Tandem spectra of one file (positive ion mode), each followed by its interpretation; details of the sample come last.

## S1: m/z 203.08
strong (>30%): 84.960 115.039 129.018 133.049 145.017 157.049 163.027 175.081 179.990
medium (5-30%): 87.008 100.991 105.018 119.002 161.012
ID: By mass alone: 157.049 C7H9O4+, 133.049 C5H9O4+, 129.018 C5H5O4+. No formula scored well. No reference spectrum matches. It comes off at 26.4 min.

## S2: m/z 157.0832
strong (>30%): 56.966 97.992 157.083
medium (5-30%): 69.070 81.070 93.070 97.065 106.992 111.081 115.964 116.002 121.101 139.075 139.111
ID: No formula scored well. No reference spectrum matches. It comes off at 26.4 min.

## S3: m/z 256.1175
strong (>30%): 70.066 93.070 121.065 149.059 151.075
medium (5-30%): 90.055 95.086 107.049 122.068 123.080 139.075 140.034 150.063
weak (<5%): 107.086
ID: By mass alone: 140.034 C6H6NO3+, 123.080 C8H11O+, 121.065 C8H9O+, 107.049 C7H7O+, 95.086 C7H11+, 93.070 C7H9+, 90.055 C3H8NO2+. No formula scored well. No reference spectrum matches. It comes off at 26.3 min.

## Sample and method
Organism: Aspergillus wentii
MS platform: Q Exactive
Study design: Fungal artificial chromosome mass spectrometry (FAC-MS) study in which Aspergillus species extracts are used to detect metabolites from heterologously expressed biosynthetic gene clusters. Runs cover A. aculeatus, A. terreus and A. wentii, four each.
Title: FAC-MS A terreus
MassIVE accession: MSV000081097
